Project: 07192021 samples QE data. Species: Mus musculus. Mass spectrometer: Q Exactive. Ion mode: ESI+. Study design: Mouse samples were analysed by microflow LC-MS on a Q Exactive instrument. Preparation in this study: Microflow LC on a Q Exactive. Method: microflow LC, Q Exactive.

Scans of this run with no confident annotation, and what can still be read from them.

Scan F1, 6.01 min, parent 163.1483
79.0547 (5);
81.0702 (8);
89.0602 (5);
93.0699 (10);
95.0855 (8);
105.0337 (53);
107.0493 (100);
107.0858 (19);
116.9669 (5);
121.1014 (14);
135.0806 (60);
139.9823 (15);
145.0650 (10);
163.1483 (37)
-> Composition C12H19+; not identified further. This scan alone may not settle the call. Much of the strong signal is not assigned to this ion.

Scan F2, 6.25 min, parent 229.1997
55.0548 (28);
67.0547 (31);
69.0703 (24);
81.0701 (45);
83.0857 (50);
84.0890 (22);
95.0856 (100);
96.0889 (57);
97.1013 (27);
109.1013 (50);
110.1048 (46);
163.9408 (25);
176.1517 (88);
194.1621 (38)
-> Composition C13H26NO2+; not identified further. Likely class: Fatty Acyls. What was isolated is the M+1 isotope of that ion.

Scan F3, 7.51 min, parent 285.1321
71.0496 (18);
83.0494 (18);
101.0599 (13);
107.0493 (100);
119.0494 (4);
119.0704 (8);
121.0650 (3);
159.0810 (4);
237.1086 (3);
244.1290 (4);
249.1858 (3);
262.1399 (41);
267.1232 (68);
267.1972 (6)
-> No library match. Formula: undetermined. By mass alone: 119.0704 C5H11O3+, 107.0493 C7H7O+, 101.0599 C5H9O2+, 83.0494 C5H7O+, 71.0496 C4H7O+.

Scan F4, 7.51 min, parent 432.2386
55.0549 (3);
69.0339 (3);
89.0600 (4);
93.0699 (3);
105.0701 (100) C8H9+;
119.0492 (12) C8H7O+;
121.0651 (26) C8H9O+;
129.0551 (5) C6H9O3+;
147.0651 (4);
267.1230 (5) C14H19O5+
-> Best ion formula, uncertain: C24H34NO6+.

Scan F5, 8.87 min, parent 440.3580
57.0704 (23) C4H9+;
71.0859 (26) C5H11+;
73.0651 (6) C4H9O+;
83.0857 (3);
85.1014 (24) C6H13+;
89.0599 (100) C4H9O2+;
104.9440 (3);
117.0909 (4);
133.0862 (54) C6H13O3+;
177.1124 (17) C8H17O4+;
229.2164 (10) C14H29O2+;
270.8864 (3);
283.1754 (13) C12H27O7+;
423.3316 (22) C22H47O7+
-> Tentatively CCCCCCCCCCOCCOCCOCCOCCOCCOCCO or a related isomer (C22H46O7, [M+NH4]+).
Candidates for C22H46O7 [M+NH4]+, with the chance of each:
  64% CCCCCCCCCCOCCOCCOCCOCCOCCOCCO
  6% CC(C)CCCCCCCOCCOCCOCCOCCOCCOCCO
  30% other

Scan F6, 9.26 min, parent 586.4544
57.0704 (23) C4H9+;
71.0860 (20) C5H11+;
73.0653 (8) C4H9O+;
85.1013 (20) C6H13+;
87.0444 (4) C4H7O2+;
89.0598 (100) C4H9O2+;
117.0909 (6) C6H13O2+;
126.9389 (3);
133.0861 (45) C6H13O3+;
177.1122 (13) C8H17O4+;
243.2322 (8) C15H31O2+;
254.7116 (3);
287.2589 (5) C17H35O3+;
293.2184 (3)
-> Tentatively CCCCCCCCCCCOCCOCCOCCOCCOCCOCCOCCOCCOCCO or a related isomer (C29H60O10, [M+NH4]+). Likely class: Organooxygen compounds.
Candidates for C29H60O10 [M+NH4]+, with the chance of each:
  61% CCCCCCCCCCCOCCOCCOCCOCCOCCOCCOCCOCCOCCO
  39% other

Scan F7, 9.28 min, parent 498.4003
57.0704 (25) C4H9+;
69.0704 (4);
71.0859 (21) C5H11+;
73.0653 (7) C4H9O+;
85.1015 (19) C6H13+;
87.0443 (6) C4H7O2+;
89.0599 (100) C4H9O2+;
117.0913 (4) C6H13O2+;
133.0859 (48) C6H13O3+;
177.1124 (13) C8H17O4+;
243.2324 (7) C15H31O2+;
287.2585 (5);
327.2024 (11) C14H31O8+;
481.3773 (12)
-> Tentatively CCCCCCCCCCCOCCOCCOCCOCCOCCOCCOCCO or a related isomer (C25H52O8, [M+NH4]+).
Candidates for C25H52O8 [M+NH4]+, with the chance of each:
  69% CCCCCCCCCCCOCCOCCOCCOCCOCCOCCOCCO
  31% other

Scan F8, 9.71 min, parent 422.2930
57.0706 (38) C4H9+;
71.0859 (17) C5H11+;
75.0445 (8) C3H7O2+;
85.1013 (15) C6H13+;
89.0597 (27);
95.0858 (11) C7H11+;
109.1011 (8) C8H13+;
113.0963 (100) C7H13O+;
119.0163 (7) C4H7O2S+;
133.0862 (23);
149.0236 (17);
195.1234 (28) C8H19O5+;
313.2743 (12) C19H37O3+;
377.3273 (28)
-> Best ion formula, uncertain: C21H44NO5S+. This scan alone may not settle the call.

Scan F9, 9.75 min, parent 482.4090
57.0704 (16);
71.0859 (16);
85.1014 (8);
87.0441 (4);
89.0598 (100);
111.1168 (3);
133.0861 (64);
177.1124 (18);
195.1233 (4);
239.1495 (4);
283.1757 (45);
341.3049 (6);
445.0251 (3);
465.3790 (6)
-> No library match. Formula: undetermined. By mass alone: 133.0861 C6H13O3+, 89.0598 C4H9O2+, 85.1014 C6H13+, 71.0859 C5H11+, 57.0704 C4H9+.

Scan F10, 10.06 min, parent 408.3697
57.0705 (32) C4H9+;
71.0859 (26) C5H11+;
83.0861 (5) C6H11+;
85.1014 (18) C6H13+;
89.0599 (100);
107.0702 (5) C4H11O3+;
111.1169 (5) C8H15+;
133.0861 (52);
149.0244 (9);
151.0969 (9) C6H15O4+;
177.1131 (7);
195.1231 (56) C8H19O5+;
251.0480 (5);
391.3428 (41) C22H47O5+
-> Tentatively 2-[2-[2-(2-tetradecoxyethoxy)ethoxy]ethoxy]ethanol, CCCCCCCCCCCCCCOCCOCCOCCOCCO or a related isomer (C22H46O5, [M+NH4]+). Likely class: Organooxygen compounds.
Candidates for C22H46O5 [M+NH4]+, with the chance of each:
  69% 2-[2-[2-(2-tetradecoxyethoxy)ethoxy]ethoxy]ethanol, CCCCCCCCCCCCCCOCCOCCOCCOCCO
  31% other

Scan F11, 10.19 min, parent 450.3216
57.0341 (30) C3H5O+;
57.0705 (41) C4H9+;
71.0860 (49) C5H11+;
75.0445 (34) C3H7O2+;
85.1014 (30) C6H13+;
95.0862 (17) C7H11+;
97.1017 (15) C7H13+;
109.1018 (19) C8H13+;
123.1173 (14) C9H15+;
127.1118 (26) C8H15O+;
131.0703 (29) C6H11O3+;
149.0238 (41) C8H5O3+;
341.3058 (100) C21H41O3+;
415.3427 (56)
-> Best ion formula, uncertain: C26H44NO5+.

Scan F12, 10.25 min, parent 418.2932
57.0706 (5) C4H9+;
69.0704 (10) C5H9+;
71.0859 (5) C5H11+;
74.0572 (2);
83.0858 (7) C6H11+;
91.8851 (3);
95.0856 (5) C7H11+;
149.0236 (16) C8H5O3+;
150.0271 (6);
306.1680 (6) C15H25NNaO4+;
313.2048 (12);
331.2164 (11);
364.7846 (4);
418.2934 (100) C23H41NNaO4+ (precursor)
-> Likely formula C23H41NO4 ([M+Na]+, ion C23H41NNaO4+). Another ion of the same compound would help confirm this.

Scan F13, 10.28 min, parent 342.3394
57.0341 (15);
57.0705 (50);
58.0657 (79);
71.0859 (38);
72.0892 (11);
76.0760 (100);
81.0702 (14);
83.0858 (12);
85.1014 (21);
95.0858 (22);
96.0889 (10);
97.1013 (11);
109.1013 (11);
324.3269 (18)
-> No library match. Formula: undetermined. By mass alone: 109.1013 C8H13+, 97.1013 C7H13+, 95.0858 C7H11+, 85.1014 C6H13+, 83.0858 C6H11+, 81.0702 C6H9+, 76.0760 C3H10NO+, 71.0859 C5H11+, 58.0657 C3H8N+, 57.0705 C4H9+, 57.0341 C3H5O+.

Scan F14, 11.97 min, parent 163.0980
54.0345 (100) C3H4N+;
55.0840 (3);
80.9480 (3);
81.0450 (43) C4H5N2+;
82.0528 (11);
98.0715 (9) C4H8N3+;
122.0715 (26) C6H8N3+;
123.0792 (10);
128.0352 (3);
140.0820 (34);
140.9145 (3);
143.0316 (3);
163.0982 (58) C8H11N4+ (precursor)
-> Likely formula C8H10N4 ([M+H]+, ion C8H11N4+).
